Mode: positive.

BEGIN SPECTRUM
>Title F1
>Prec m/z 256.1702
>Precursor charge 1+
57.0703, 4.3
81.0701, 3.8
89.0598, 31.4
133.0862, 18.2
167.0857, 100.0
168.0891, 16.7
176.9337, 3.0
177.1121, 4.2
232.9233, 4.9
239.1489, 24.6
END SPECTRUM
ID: Unknown. Eluted at 8 s.

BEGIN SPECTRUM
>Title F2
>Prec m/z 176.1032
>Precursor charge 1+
55.0547, 13.3 C4H7+
58.0656, 14.8 C3H8N+
60.0448, 9.2 C2H6NO+
60.0560, 9.1
70.0290, 5.4 C3H4NO+
70.0654, 77.5 C4H8N+
72.0810, 17.9 C4H10N+
74.0239, 15.9 C2H4NO2+
76.0759, 13.5 C3H10NO+
83.0492, 5.4 C5H7O+ (loss of CH7N3O2)
84.0808, 4.2 C5H10N+ (loss of CH4N2O3)
86.0601, 10.5 C4H8NO+ (loss of C2H6N2O2)
87.0441, 6.0 C4H7O2+ (loss of C2H7N3O)
88.0393, 56.7 C3H6NO2+ (loss of C3H8N2O)
98.0601, 5.1 C5H8NO+ (loss of CH6N2O2)
101.0598, 35.7 C5H9O2+ (loss of CH5N3O)
112.0758, 9.5
112.1122, 18.9
113.0710, 66.4 C5H9N2O+ (loss of CH5NO2)
114.0551, 13.9 C5H8NO2+ (loss of CH6N2O)
114.0744, 4.1
115.0867, 24.5 C5H11N2O+ (loss of CH3NO2)
116.0343, 17.9 C4H6NO3+ (loss of C2H8N2)
116.0707, 22.7 C5H10NO2+ from *CCCC(N)C(=O)O
130.0501, 7.0 C5H8NO3+ (loss of CH6N2)
130.0866, 4.0
130.0977, 5.1 C5H12N3O+ (loss of CH2O2)
134.0450, 51.0
140.1073, 49.9
141.1105, 4.5
158.0448, 4.1
158.0812, 4.5
158.1175, 17.0
159.0764, 100.0 C6H11N2O3+ (loss of NH3)
160.0796, 7.2
176.1033, 4.3 C6H14N3O3+ (precursor)
END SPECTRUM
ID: [M+H]+ of C6H13N3O3, probably Citrulline, NC(=O)NCCCC(N)C(=O)O. Class: Carboxylic acids and derivatives. Confidence 0.87. Eluted at 19 s.
Structure candidates for C6H13N3O3 [M+H]+, most likely first: Citrulline, NC(=O)NCCCC(N)C(=O)O 87%; other 13%

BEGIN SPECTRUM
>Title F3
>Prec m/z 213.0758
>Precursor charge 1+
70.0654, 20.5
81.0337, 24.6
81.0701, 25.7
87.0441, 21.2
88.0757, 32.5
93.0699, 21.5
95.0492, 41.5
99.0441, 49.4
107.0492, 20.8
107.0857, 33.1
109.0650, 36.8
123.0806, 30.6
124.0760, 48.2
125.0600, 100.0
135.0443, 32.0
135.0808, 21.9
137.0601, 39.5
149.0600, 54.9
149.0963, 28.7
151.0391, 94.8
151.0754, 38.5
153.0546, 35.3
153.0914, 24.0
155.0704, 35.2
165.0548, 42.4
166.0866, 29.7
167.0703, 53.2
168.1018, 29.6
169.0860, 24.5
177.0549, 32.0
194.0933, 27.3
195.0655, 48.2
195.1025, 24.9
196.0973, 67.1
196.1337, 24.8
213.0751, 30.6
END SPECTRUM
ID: Neutral losses: H2O to 195.0655, CH2O2 to 167.0703, C2H4O2 to 153.0546, CH2O2 + H2O to 149.0600. By mass alone: 155.0704 C8H11O3+, 153.0914 C9H13O2+, 153.0546 C8H9O3+, 137.0601 C8H9O2+, 135.0808 C9H11O+, 125.0600 C7H9O2+, 123.0806 C8H11O+, 109.0650 C7H9O+, 107.0857 C8H11+, 107.0492 C7H7O+, 99.0441 C5H7O2+, 95.0492 C6H7O+, 93.0699 C7H9+, 87.0441 C4H7O2+, 81.0701 C6H9+, 81.0337 C5H5O+, 70.0654 C4H8N+. Often a marker: 70.0654 (proline immonium); isomers are possible. Eluted at 65 s.

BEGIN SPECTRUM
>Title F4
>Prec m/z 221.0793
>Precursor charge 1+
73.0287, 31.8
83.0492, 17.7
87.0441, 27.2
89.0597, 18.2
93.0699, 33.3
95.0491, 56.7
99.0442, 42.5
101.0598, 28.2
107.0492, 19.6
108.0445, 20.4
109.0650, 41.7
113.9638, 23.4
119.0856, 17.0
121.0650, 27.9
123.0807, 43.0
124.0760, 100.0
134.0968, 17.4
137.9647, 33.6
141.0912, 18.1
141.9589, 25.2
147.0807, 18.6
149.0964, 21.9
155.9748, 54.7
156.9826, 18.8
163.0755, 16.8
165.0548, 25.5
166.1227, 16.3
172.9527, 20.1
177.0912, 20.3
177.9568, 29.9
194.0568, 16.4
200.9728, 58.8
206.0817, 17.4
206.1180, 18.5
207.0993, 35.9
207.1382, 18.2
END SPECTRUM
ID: By mass alone: 149.0964 C10H13O+, 141.0912 C8H13O2+, 123.0807 C8H11O+, 121.0650 C8H9O+, 119.0856 C9H11+, 109.0650 C7H9O+, 107.0492 C7H7O+, 101.0598 C5H9O2+, 99.0442 C5H7O2+, 95.0491 C6H7O+, 93.0699 C7H9+, 89.0597 C4H9O2+, 87.0441 C4H7O2+, 83.0492 C5H7O+, 73.0287 C3H5O2+. Often a marker: 89.0597 (polyethylene glycol unit); isomers are possible. Eluted at 89 s.

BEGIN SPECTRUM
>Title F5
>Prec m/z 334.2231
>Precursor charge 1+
69.0338, 16.9 C4H5O+
70.0655, 28.9 C4H8N+
72.0811, 37.6 C4H10N+
74.0967, 31.5 C4H12N+
81.0336, 19.9 C5H5O+
83.0493, 24.1 C5H7O+
84.0808, 27.8 C5H10N+
86.0966, 43.3 C5H12N+
95.0493, 36.5 C6H7O+
97.0650, 20.3 C6H9O+
99.0441, 48.7 C5H7O2+
101.0599, 24.6 C5H9O2+
109.0651, 32.1 C7H9O+
111.0806, 31.9 C7H11O+
116.0709, 19.5 C5H10NO2+
120.0811, 64.2 C8H10N+
123.0802, 25.7 C8H11O+
127.0757, 21.8 C7H11O2+
129.1027, 32.3
135.0808, 16.6 C9H11O+
137.0601, 100.0 C8H9O2+
138.0635, 24.9
139.0394, 20.1 C7H7O3+
141.0915, 16.3 C8H13O2+
153.0915, 27.2 C9H13O2+
155.1066, 18.0 C9H15O2+
167.0705, 94.5 C9H11O3+
168.0738, 34.4
173.1289, 20.2
195.1021, 17.6
253.1435, 23.9 C14H21O4+ (loss of C2H11NO2)
263.1279, 19.9
271.1540, 19.1 C14H23O5+ (loss of C2H9NO)
281.1387, 33.7
299.1492, 22.1
318.1912, 18.2 C15H28NO6+ (loss of CH4)
END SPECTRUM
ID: Tentative composition C16H32NO6+. This spectrum alone may not be enough to confirm it. Confidence 0.74. Eluted at 121 s.

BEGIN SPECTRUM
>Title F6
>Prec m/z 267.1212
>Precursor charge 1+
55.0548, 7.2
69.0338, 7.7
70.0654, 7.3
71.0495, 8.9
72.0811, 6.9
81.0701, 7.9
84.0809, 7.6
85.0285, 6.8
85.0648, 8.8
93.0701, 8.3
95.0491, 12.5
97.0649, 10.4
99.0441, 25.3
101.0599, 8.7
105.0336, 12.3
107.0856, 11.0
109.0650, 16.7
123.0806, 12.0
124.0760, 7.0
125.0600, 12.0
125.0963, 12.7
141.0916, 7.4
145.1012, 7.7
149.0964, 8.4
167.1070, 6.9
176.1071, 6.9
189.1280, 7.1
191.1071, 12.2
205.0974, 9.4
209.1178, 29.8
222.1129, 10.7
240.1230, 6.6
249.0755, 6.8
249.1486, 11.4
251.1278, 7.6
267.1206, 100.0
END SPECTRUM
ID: By mass alone: 167.1070 C10H15O2+, 149.0964 C10H13O+, 145.1012 C11H13+, 141.0916 C8H13O2+, 125.0963 C8H13O+, 125.0600 C7H9O2+, 124.0760 C7H10NO+, 123.0806 C8H11O+, 109.0650 C7H9O+, 107.0856 C8H11+, 101.0599 C5H9O2+, 99.0441 C5H7O2+, 97.0649 C6H9O+, 95.0491 C6H7O+, 93.0701 C7H9+, 85.0648 C5H9O+, 85.0285 C4H5O2+, 84.0809 C5H10N+, 81.0701 C6H9+, 72.0811 C4H10N+, 71.0495 C4H7O+, 70.0654 C4H8N+, 69.0338 C4H5O+, 55.0548 C4H7+. Often a marker: 84.0809 (lysine or pipecolate immonium), 70.0654 (proline immonium); isomers are possible. Eluted at 129 s.

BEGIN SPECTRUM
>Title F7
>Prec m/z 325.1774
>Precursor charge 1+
55.0547, 3.6 C4H7+
69.0338, 1.0 C4H5O+
70.0654, 1.8 C4H8N+
83.0492, 1.6 C5H7O+
84.0809, 3.8 C5H10N+
85.0649, 1.6 C5H9O+
86.0965, 1.7 C5H12N+
89.0598, 1.1 C4H9O2+
93.0700, 1.0 C7H9+
95.0492, 1.5 C6H7O+
97.0649, 1.1 C6H9O+
99.0441, 1.6 C5H7O2+
101.0599, 5.9 C5H9O2+
107.0857, 1.3 C8H11+
109.0650, 1.5 C7H9O+
112.0758, 5.6 C6H10NO+
119.0857, 1.1 C9H11+
123.0807, 1.8 C8H11O+
125.0712, 1.1 C6H9N2O+
125.0964, 1.7 C8H13O+
126.0552, 1.1 C6H8NO2+
130.0866, 6.2 C6H12NO2+
140.0710, 3.5 C7H10NO2+
151.0757, 1.0 C9H11O2+
163.0867, 1.3 C9H11N2O+
165.0914, 1.2 C10H13O2+
181.0974, 4.9 C9H13N2O2+
182.1013, 1.0
207.1133, 7.6 C11H15N2O2+
208.1169, 1.2
225.1235, 11.5 C11H17N2O3+
226.1273, 1.1
271.1181, 1.1
307.1518, 2.1
307.1661, 5.1 C16H23N2O4+ (loss of H2O)
325.1766, 100.0 C16H25N2O5+ (precursor)
END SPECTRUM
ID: Tentative composition C16H25N2O5+. Confidence 0.56. Eluted at 142 s.

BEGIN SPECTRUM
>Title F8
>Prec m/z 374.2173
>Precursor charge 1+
55.0547, 17.8 C4H7+
59.0496, 100.0 C3H7O+
69.0702, 25.5 C5H9+
71.0494, 42.2 C4H7O+
81.0701, 18.4 C6H9+
83.0493, 18.5 C5H7O+
83.0856, 26.8 C6H11+
85.0649, 15.7 C5H9O+
93.0699, 17.5 C7H9+
95.0492, 19.0 C6H7O+
95.0855, 21.3 C7H11+
97.0650, 16.3 C6H9O+
97.1013, 33.5 C7H13+
99.0441, 39.3 C5H7O2+
107.0856, 32.7 C8H11+
109.0650, 18.5 C7H9O+
109.1014, 16.3 C8H13+
111.0806, 20.7 C7H11O+
115.0756, 15.9 C6H11O2+
121.1015, 14.9 C9H13+
123.0807, 19.4 C8H11O+
125.0599, 24.7 C7H9O2+
125.0964, 57.7 C8H13O+
143.0705, 36.4 C7H11O3+
143.1069, 20.9 C8H15O2+
153.0912, 22.6 C9H13O2+
155.1067, 14.6 C9H15O2+
171.1017, 18.3 C9H15O3+
189.1125, 27.3 C9H17O4+
217.1072, 14.1 C10H17O5+
227.1278, 24.3 C12H19O4+
245.1384, 53.7 C12H21O5+
252.1231, 26.7
323.1856, 14.7
341.1949, 14.4
359.2061, 25.5
END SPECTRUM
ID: Tentative composition C18H32NO7+. Confidence 0.82. Eluted at 209 s.

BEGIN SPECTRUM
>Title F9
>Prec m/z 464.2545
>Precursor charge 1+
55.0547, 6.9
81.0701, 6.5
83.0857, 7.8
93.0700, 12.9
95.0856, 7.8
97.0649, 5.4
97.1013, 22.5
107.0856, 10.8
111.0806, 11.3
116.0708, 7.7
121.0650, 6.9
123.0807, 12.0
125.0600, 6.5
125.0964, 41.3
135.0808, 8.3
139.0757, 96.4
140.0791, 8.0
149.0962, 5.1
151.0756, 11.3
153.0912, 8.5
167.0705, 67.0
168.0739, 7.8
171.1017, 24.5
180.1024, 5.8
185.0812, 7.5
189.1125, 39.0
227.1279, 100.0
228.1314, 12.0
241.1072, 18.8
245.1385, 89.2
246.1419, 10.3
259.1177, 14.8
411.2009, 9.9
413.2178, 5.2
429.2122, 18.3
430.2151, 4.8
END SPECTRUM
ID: By mass alone: 171.1017 C9H15O3+, 151.0756 C9H11O2+, 149.0962 C10H13O+, 139.0757 C8H11O2+, 135.0808 C9H11O+, 125.0964 C8H13O+, 125.0600 C7H9O2+, 123.0807 C8H11O+, 121.0650 C8H9O+, 116.0708 C5H10NO2+, 111.0806 C7H11O+, 107.0856 C8H11+, 97.1013 C7H13+, 97.0649 C6H9O+, 95.0856 C7H11+, 93.0700 C7H9+, 83.0857 C6H11+, 81.0701 C6H9+, 55.0547 C4H7+. Eluted at 214 s.

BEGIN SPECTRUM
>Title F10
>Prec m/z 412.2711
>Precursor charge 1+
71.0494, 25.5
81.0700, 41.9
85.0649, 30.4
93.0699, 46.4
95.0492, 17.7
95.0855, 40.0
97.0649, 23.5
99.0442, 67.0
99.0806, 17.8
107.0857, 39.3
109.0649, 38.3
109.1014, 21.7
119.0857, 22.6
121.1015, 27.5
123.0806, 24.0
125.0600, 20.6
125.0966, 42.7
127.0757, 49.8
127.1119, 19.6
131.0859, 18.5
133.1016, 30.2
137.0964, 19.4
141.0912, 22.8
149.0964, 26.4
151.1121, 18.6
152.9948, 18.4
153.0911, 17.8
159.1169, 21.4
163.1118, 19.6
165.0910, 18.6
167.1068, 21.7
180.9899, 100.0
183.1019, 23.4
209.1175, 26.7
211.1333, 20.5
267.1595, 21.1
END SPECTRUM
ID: By mass alone: 163.1118 C11H15O+, 159.1169 C12H15+, 151.1121 C10H15O+, 149.0964 C10H13O+, 141.0912 C8H13O2+, 137.0964 C9H13O+, 133.1016 C10H13+, 131.0859 C10H11+, 127.1119 C8H15O+, 127.0757 C7H11O2+, 125.0966 C8H13O+, 125.0600 C7H9O2+, 123.0806 C8H11O+, 121.1015 C9H13+, 119.0857 C9H11+, 109.1014 C8H13+, 109.0649 C7H9O+, 107.0857 C8H11+, 99.0806 C6H11O+, 99.0442 C5H7O2+, 97.0649 C6H9O+, 95.0855 C7H11+, 95.0492 C6H7O+, 93.0699 C7H9+, 85.0649 C5H9O+, 81.0700 C6H9+, 71.0494 C4H7O+. Eluted at 249 s.

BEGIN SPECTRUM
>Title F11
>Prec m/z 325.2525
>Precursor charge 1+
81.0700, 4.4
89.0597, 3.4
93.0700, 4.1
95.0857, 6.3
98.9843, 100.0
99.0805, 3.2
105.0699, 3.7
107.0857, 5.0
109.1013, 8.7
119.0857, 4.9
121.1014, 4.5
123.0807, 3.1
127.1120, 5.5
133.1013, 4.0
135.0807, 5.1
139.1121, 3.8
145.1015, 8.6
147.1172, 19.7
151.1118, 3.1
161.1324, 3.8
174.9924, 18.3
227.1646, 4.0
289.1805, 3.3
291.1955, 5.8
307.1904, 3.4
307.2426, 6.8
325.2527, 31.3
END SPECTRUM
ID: Composition C23H33O+; not identified further. This scan alone may not settle the call. Much of the strong signal is not assigned to this ion. Eluted at 287 s.

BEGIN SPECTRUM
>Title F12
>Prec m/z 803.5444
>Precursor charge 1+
339.2685, 4.1 C24H35O+
357.2791, 34.4 C24H37O2+
358.2826, 15.1
411.2509, 100.0 C24H36NaO4+
412.2543, 26.0
END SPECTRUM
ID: Tentative composition C48H76NaO8+. Another ion of the same compound would help confirm this. Confidence 0.50. Eluted at 295 s.

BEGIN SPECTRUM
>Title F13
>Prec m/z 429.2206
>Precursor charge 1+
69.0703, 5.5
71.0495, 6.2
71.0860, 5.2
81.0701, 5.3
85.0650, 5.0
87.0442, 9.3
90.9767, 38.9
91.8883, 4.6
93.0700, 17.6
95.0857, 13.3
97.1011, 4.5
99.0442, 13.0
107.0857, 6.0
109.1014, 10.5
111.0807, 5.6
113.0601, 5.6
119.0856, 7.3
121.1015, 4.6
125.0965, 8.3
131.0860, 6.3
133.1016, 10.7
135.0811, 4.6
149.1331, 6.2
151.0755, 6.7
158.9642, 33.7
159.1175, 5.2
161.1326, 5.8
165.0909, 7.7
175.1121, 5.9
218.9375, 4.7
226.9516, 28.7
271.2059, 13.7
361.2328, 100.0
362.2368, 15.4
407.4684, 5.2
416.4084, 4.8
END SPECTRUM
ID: By mass alone: 161.1326 C12H17+, 159.1175 C12H15+, 151.0755 C9H11O2+, 149.1331 C11H17+, 133.1016 C10H13+, 131.0860 C10H11+, 125.0965 C8H13O+, 119.0856 C9H11+, 113.0601 C6H9O2+, 111.0807 C7H11O+, 109.1014 C8H13+, 107.0857 C8H11+, 99.0442 C5H7O2+, 95.0857 C7H11+, 93.0700 C7H9+, 87.0442 C4H7O2+, 81.0701 C6H9+, 71.0860 C5H11+, 71.0495 C4H7O+, 69.0703 C5H9+. Eluted at 308 s.

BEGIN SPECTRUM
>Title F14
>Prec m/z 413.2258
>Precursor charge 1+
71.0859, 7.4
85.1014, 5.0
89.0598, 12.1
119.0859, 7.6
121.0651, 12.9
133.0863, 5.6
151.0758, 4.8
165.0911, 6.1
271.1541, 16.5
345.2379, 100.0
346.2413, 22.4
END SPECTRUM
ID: By mass alone: 133.0863 C6H13O3+, 121.0651 C8H9O+, 119.0859 C9H11+, 89.0598 C4H9O2+, 85.1014 C6H13+, 71.0859 C5H11+. Eluted at 355 s.

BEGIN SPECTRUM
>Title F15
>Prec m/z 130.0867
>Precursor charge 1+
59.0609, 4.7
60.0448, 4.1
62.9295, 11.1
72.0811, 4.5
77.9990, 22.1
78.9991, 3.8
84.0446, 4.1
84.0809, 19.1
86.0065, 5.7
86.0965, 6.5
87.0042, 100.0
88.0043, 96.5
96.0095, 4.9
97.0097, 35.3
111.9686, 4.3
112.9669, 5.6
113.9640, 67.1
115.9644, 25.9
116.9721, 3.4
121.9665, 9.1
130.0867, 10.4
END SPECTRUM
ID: Tentative composition C6H12NO2+. Much of the strong signal is not assigned to this ion. Eluted at 384 s.

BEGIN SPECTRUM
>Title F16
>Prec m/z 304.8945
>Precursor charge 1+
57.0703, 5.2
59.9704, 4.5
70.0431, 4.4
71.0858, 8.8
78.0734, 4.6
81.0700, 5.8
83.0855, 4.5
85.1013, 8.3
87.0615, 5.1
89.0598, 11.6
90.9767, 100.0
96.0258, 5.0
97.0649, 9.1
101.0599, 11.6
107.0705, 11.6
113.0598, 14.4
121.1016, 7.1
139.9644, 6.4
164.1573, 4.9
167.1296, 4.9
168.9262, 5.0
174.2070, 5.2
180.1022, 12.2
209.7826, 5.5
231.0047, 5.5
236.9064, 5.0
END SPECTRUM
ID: By mass alone: 101.0599 C5H9O2+, 97.0649 C6H9O+, 89.0598 C4H9O2+, 85.1013 C6H13+, 81.0700 C6H9+, 71.0858 C5H11+, 57.0703 C4H9+. Eluted at 399 s.

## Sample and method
Source: Homo sapiens
Acquired on: Q Exactive
Study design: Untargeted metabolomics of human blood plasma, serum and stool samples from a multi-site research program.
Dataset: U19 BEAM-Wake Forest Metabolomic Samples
